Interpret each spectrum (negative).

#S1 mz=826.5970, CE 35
strong (>30%): 492.3455 [C25H51NO6P-] 319.2277 [C20H31O3-]
medium (5-30%): 493.3482 301.2172 [C20H29O2-] 257.2274 [C19H29-] 320.2309
weak (<5%): 490.3306 [C25H49NO6P-] 767.5242
Annotation: Probably PC O-36:4, C44H82NO7P, as [M+CH3COO]-.

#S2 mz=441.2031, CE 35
strong (>30%): 384.1323 [C20H20N2O6-•] 294.1496 [C19H20NO2- loss of C5H9NO4] 254.1548 [C17H20NO- loss of C7H9NO5]
medium (5-30%): 381.2068 348.1965 [C23H26NO2- loss of CH3NO4] 385.1360 338.1395 [C20H20NO4- loss of C4H9NO2] 295.1531 365.2123 350.1754 [C22H24NO3- loss of C2H5NO3]
weak (<5%): 379.3215 255.1583 351.3264 349.2012 411.2047 382.2103
Annotation: Ion C24H29N2O6-, likely [M-H]- of C24H30N2O6; structure open.

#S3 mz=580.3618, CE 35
strong (>30%): 520.3400 [C26H51NO7P- loss of C2H4O2]
medium (5-30%): 521.3431 519.3646
Annotation: Ion formula probably C28H55NO9P-.

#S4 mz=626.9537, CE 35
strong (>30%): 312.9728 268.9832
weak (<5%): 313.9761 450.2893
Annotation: Likely inorganic or metal-containing ion.

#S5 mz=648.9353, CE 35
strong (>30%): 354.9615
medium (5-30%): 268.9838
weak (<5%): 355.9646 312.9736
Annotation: Likely inorganic or metal-containing ion.

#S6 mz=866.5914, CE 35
strong (>30%): 532.3411 [C27H51NO7P-] 806.5329 [C45H77NO9P- loss of C3H8O]
medium (5-30%): 319.2289 807.5354 307.2653 533.3444 301.2184
weak (<5%): 257.2284
Annotation: Ion formula probably C48H85NO10P-.

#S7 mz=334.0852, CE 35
strong (>30%): 316.0743 [C17H15ClNO3- loss of H2O] 298.1080 [C17H16NO4- loss of HCl] 287.0841
medium (5-30%): 307.2252 287.1989 291.2326 317.0777 299.1118 288.0874 267.2326 289.2535 305.2097 273.2219 317.2116 265.1803 289.2169 290.9121 313.2569 288.1064
weak (<5%): 286.0757 291.2691 291.1964
Annotation: Ion formula probably C17H17ClNO4-.

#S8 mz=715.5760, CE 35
strong (>30%): 715.5764 [precursor]
medium (5-30%): 644.5020 [C36H71NO6P- loss of C4H9N] 449.3152 [C22H46N2O5P-] 626.4918 [C36H69NO5P- loss of C4H11NO]
weak (<5%): 421.2840 [C20H42N2O5P-] 534.4895 [C34H64NO3- loss of C6H16NO3P] 535.4924 645.5060 253.2180 [C16H29O2-] 279.2336 [C18H31O2-] 255.2337 [C16H31O2-] 281.2493 [C18H33O2-] 670.5179 [C38H73NO6P- loss of C2H7N] 283.2649 [C18H35O2-] 431.3047 [C22H44N2O4P-] 552.5004 280.2369
Annotation: Probably PE-Cer 38:1;O2, C40H81N2O6P, as [M-H]-.

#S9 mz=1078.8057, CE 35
strong (>30%): 742.5382 [C41H77NO8P-]
medium (5-30%): 743.5411 321.2432 [C20H33O3-] 1019.7305 [C59H104O11P- loss of C3H9N]
Annotation: Ion formula probably C62H113NO11P-.

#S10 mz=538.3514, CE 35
strong (>30%): 478.3298 [C24H49NO6P- loss of C2H4O2]
medium (5-30%): 479.3331
Annotation: Ion formula probably C26H53NO8P-.

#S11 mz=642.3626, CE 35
strong (>30%): 480.3090 [C23H47NO7P- loss of C6H10O5]
medium (5-30%): 481.3120 283.2642 [C18H35O2-] 623.4516
Annotation: Ion C29H57NO12P-, likely [M-H]- of C29H58NO12P; structure open.
Chance of each structure for C29H58NO12P [M-H]-: CCCCCCCCCCCCCCCCCC(=O)OCC(O)COP(=O)(O)OCCNCC1(O)OCC(O)C(O)C1O 0.31 | CCCCCCCCCCCCCCCCCC(=O)OC(CO)COP(=O)(O)OCCNCC1(O)OCC(O)C(O)C1O 0.20 | CCCCCCCCCCCCCCCCCC(=O)OC(COC1OC(CO)C(O)C(O)C1O)COP(=O)(O)OCCN (in silico) 0.03 | CCCCCCCCCCCCCCCCCC(=O)OCC(O)COP(=O)(O)OCCNC1OC(CO)C(O)C(O)C1O (in silico) 0.03 | none of these 0.43

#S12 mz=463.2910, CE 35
strong (>30%): 255.2327 [C16H31O2-] 417.2851 [C22H41O7- loss of CH2O2] 445.3320 297.2432 [C18H33O3- loss of C5H10O6] 419.3526
medium (5-30%): 419.3890 196.0377 [C9H8O5-•] 283.2639 [C18H35O2- loss of C5H8O7] 345.2637 [C19H37O5- loss of C4H6O4] 161.0453 [C6H9O5-] 224.0692 [C11H12O5-•] 419.3166 269.2482 [C17H33O2- loss of C6H10O7] 418.3406 445.3680 256.2362 401.3058 327.2534 [C19H35O4- loss of C4H8O5] 418.2884 446.3356 401.2458 403.2609
Annotation: Ion formula probably C23H43O9-.

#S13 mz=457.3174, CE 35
strong (>30%): 395.3166 [C24H43O4- loss of CH2O3] 367.3218 [C23H43O3- loss of C2H2O4]
medium (5-30%): 396.3199 368.3250 351.3269 [C23H43O2- loss of C2H2O5] 152.9964 369.3374 [C23H45O3- loss of C2O4] 297.2801 [C19H37O2- loss of C6H8O5] 349.3112 [C23H41O2- loss of C2H4O5]
weak (<5%): 413.3039 352.3302 283.2645 413.3286
Annotation: Ion formula probably C25H45O7-.

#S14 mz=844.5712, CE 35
strong (>30%): 784.5486 [C43H79NO9P- loss of C2H4O2]
medium (5-30%): 785.5530
weak (<5%): 783.5381
Annotation: Ion formula probably C45H83NO11P-.

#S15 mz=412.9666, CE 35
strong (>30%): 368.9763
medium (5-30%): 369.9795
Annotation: Likely inorganic or metal-containing ion.

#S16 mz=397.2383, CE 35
strong (>30%): 177.0918 [C11H13O2-] 207.1387 [C13H19O2- loss of C12H14O2]
medium (5-30%): 163.1126 [C11H15O-] 351.1964 [C23H27O3- loss of C2H6O] 178.0951
weak (<5%): 179.1075 [C11H15O2-] 208.1421
Annotation: Ion C25H33O4-, likely [M-H]- of C25H34O4; structure open.

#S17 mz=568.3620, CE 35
strong (>30%): 508.3407 [C25H51NO7P- loss of C2H4O2]
medium (5-30%): 509.3432
Annotation: Ion formula probably C27H55NO9P-.

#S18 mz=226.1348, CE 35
strong (>30%): 159.0925 [C10H11N2- loss of C4H5N] 145.0769 [C9H9N2- loss of C5H7N] 96.9599
medium (5-30%): 210.1033 [C13H12N3- loss of CH4] 182.0720 [C11H8N3- loss of C3H8] 199.1238 [C13H15N2- loss of HCN] 93.0455 [C5H5N2- loss of C9H11N] 173.1080 [C11H13N2- loss of C3H3N] 185.1080 [C12H13N2- loss of C2H3N] 183.1389 211.1111 160.0957 98.9555 197.0954 208.1085 156.0563 [C9H6N3- loss of C5H10]
weak (<5%): 172.0876 [C10H10N3- loss of C4H6] 184.0878 [C11H10N3- loss of C3H6] 118.0658
Annotation: Ion C14H16N3-, likely [M-H]- of C14H17N3; structure open.

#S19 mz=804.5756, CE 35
strong (>30%): 744.5527 [C41H79NO8P- loss of C2H4O2]
medium (5-30%): 745.5569
weak (<5%): 743.6056
Annotation: Probably PE 36:1, C41H80NO8P, as [M+CH3COO]-.

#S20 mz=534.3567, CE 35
strong (>30%): 309.2800 [C20H37O2-]
medium (5-30%): 310.2834
Annotation: Ion C27H53NO7P-, likely [M-H]- of C27H54NO7P; structure open.
Chance of each structure for C27H54NO7P [M-H]-: CCCCCCCCC=CCCCCCCCCCC(=O)OCC(O)COP(=O)(O)OCCN(C)C (in silico) 0.13 | CC(=CC(=O)OCC(O)COP(=O)(O)OCCN(C)C)CCCC(C)CCCC(C)CCCC(C)C (in silico) 0.04 | none of these 0.83

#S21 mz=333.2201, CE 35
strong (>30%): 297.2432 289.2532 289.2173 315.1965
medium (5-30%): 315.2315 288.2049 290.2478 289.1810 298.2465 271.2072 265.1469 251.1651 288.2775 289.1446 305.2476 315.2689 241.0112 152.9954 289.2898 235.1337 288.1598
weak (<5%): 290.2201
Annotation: Ion formula C18H34ClO3-; adduct and structure open. Some main peaks are unassigned, so the spectrum may be mixed.

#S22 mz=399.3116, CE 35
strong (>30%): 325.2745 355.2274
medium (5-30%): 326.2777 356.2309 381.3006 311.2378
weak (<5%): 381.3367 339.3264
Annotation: Ion formula probably C23H43O5-. Some main peaks are unassigned, so the spectrum may be mixed.
